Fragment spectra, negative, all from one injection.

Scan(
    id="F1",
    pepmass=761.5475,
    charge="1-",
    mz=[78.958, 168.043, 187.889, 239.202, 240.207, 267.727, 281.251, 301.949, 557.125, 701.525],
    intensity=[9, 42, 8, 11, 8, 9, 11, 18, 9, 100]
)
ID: Likely formula C39H77N2O7P ([M+HCOO]-, ion C40H78N2O9P-). Likely class: Sphingolipids. (p = 0.93). Retention 7.8 min. Collision energy 25.
Fragment ions: 168.043 = C4H11NO4P-; 239.202 = C15H27O2-; 701.525 = C38H74N2O7P- (loss of C2H4O2)

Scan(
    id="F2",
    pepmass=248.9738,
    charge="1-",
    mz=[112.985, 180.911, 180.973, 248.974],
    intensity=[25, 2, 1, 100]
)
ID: Likely inorganic or metal-containing ion. A better scan would help confirm this. (p = 0.78). Retention 7.8 min. Collision energy 25.

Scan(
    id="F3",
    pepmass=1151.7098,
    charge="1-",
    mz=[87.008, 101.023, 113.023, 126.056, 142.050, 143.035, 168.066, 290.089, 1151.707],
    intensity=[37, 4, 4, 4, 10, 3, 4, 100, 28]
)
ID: Likely formula C57H104N2O21 ([M-H]-, ion C57H103N2O21-). Likely class: Sphingolipids. (p = 0.93). Retention 7.8 min. Collision energy 25.
Structure candidates for C57H104N2O21 [M-H]-, most likely first: GM3 d18:1/16:0, CCCCCCCCCCCCCC=CC(O)C(COC1OC(CO)C(OC2OC(CO)C(O)C(OC3(C(=O)O)CC(O)C(NC(C)=O)C(C(O)C(O)CO)O3)C2O)C(O)C1O)NC(=O)CCCCCCCCCCCCCCC: 0.30; GM3 d20:1/14:0, CCCCCCCCCCCCCCCC=CC(O)C(COC1OC(CO)C(OC2OC(CO)C(O)C(OC3(C(=O)O)CC(O)C(NC(C)=O)C(C(O)C(O)CO)O3)C2O)C(O)C1O)NC(=O)CCCCCCCCCCCCC: 0.10; CCCCCCCCCCCCCCC=CC(O)C(COC1OC(CO)C(OC2OC(CO)C(O)C(OC3(C(=O)O)CC(O)C(NC(C)=O)C(C(O)C(O)CO)O3)C2O)C(O)C1O)NC(=O)CCCCCCCCCCCCCC: 0.03; CCCCCCCCCC=CC(O)C(COC1OC(CO)C(OC2OC(CO)C(O)C(OC3(C(=O)O)CC(O)C(NC(C)=O)C(C(O)C(O)CO)O3)C2O)C(O)C1O)NC(=O)CCCCCCCCCCCCCCCCCCC: 0.03; none of these: 0.54
Fragment ions: 142.050 = C6H8NO3-; 290.089 = C11H16NO8-; 1151.707 = precursor

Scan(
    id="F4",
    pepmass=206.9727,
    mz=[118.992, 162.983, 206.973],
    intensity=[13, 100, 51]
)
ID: Likely inorganic or metal-containing ion. (p = 0.80). Retention 7.9 min. Collision energy 25.

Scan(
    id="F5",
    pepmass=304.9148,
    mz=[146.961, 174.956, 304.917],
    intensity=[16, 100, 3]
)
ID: Likely inorganic or metal-containing ion. (p = 0.65). Retention 7.9 min. Collision energy 25.

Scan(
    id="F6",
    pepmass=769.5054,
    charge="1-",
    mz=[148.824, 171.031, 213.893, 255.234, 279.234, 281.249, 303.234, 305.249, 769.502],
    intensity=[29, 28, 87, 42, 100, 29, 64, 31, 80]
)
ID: Best ion formula, uncertain: C42H74O10P-. Likely class: Glycerophospholipids. (p = 0.80). Retention 7.9 min. Collision energy 25.
Fragment ions: 171.031 = C7H7O5-; 255.234 = C16H31O2-; 279.234 = C18H31O2-; 281.249 = C18H33O2-; 303.234 = C20H31O2-; 305.249 = C20H33O2-; 769.502 = precursor

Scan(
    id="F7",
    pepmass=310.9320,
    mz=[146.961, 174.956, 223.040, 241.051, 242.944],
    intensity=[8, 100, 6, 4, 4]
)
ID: Likely inorganic or metal-containing ion. (p = 0.80). Retention 7.9 min. Collision energy 25.

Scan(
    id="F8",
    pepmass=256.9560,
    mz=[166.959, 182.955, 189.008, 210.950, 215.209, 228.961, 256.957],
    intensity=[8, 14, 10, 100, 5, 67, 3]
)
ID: Likely inorganic or metal-containing ion. (p = 0.80). Retention 7.9 min. Collision energy 25.

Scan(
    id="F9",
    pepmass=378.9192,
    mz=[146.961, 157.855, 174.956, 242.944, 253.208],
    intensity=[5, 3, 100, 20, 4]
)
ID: Likely inorganic or metal-containing ion. (p = 0.80). Retention 7.9 min. Collision energy 25.

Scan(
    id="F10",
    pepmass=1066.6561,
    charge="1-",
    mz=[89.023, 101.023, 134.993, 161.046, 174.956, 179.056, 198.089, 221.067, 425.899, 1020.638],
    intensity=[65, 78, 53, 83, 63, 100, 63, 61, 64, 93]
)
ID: Ion formula C53H96NO20-; adduct and structure open. A better scan would help confirm this. Retention 7.9 min. Collision energy 25.

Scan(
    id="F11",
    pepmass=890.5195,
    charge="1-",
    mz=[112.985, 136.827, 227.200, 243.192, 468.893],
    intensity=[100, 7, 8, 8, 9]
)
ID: Best ion formula, uncertain: C46H78NNaO12P-. This ion alone may not settle the call. Retention 7.9 min. Collision energy 25.

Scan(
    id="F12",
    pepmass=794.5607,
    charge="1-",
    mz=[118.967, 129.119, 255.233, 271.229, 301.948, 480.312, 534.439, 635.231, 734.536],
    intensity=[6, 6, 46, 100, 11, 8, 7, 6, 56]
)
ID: Best ion formula, uncertain: C41H81NO11P-. (p = 0.60). Retention 7.9 min. Collision energy 25.
Fragment ions: 255.233 = C16H31O2-; 271.229 = C16H31O3-; 480.312 = C23H47NO7P-; 534.439 = C29H60NO7-; 734.536 = C39H77NO9P- (loss of C2H4O2)

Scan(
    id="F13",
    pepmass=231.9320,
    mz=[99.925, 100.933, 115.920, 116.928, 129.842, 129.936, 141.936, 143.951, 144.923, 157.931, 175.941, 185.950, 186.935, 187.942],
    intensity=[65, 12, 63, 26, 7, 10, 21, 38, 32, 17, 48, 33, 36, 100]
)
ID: Likely inorganic or metal-containing ion. (p = 0.80). Retention 7.9 min. Collision energy 25.

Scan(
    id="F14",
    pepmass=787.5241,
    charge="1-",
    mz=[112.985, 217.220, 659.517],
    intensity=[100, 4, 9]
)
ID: Ion formula C39H77N2NaO10P-; adduct and structure open. This ion alone may not settle the call. Retention 8.0 min. Collision energy 25.

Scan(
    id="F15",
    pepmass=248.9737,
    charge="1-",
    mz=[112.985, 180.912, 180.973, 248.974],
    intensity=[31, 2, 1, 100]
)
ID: Likely inorganic or metal-containing ion. A better scan would help confirm this. (p = 0.78). Retention 8.0 min. Collision energy 25.

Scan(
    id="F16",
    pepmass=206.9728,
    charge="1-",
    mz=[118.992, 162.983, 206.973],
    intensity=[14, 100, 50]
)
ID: Likely inorganic or metal-containing ion. (p = 0.80). Retention 8.0 min. Collision energy 25.

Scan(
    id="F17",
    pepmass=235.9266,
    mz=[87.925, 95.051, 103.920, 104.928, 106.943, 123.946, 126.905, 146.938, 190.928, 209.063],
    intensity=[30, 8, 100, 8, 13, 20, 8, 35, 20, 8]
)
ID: Likely inorganic or metal-containing ion. (p = 0.80). Retention 8.0 min. Collision energy 25.

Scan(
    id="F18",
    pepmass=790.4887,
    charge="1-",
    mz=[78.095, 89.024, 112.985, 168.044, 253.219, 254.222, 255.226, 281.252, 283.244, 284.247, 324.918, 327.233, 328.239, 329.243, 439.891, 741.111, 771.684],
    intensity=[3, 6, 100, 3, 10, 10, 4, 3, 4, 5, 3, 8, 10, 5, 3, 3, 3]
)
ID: Ion formula C38H74NNaO12P-; adduct and structure open. This ion alone may not settle the call. Retention 8.0 min. Collision energy 25.

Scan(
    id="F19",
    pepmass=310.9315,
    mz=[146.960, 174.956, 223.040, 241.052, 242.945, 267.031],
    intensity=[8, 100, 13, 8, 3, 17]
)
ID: Likely inorganic or metal-containing ion. (p = 0.80). Retention 8.0 min. Collision energy 25.

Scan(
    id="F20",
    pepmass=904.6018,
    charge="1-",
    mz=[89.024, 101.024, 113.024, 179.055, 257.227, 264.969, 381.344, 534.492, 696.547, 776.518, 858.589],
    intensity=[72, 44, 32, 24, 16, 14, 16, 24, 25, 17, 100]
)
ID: Ion formula C47H86NO15-; adduct and structure open. Retention 8.1 min. Collision energy 25.

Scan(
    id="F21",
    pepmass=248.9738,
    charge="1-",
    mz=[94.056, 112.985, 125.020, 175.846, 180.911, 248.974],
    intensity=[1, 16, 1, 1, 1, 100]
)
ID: Likely inorganic or metal-containing ion. A better scan would help confirm this. (p = 0.78). Retention 8.1 min. Collision energy 25.

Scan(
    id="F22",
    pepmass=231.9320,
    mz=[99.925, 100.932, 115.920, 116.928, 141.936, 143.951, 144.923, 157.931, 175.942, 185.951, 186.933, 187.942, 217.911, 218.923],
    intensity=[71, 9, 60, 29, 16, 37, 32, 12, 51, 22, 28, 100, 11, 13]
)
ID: Likely inorganic or metal-containing ion. (p = 0.80). Retention 8.1 min. Collision energy 25.

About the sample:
Source: Homo sapiens
Acquired on: ABI Sciex 6600 TripleTOF
Material: Cultured cells
Strain: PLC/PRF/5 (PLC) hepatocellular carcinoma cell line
Genotype: circLARP2 knockout
This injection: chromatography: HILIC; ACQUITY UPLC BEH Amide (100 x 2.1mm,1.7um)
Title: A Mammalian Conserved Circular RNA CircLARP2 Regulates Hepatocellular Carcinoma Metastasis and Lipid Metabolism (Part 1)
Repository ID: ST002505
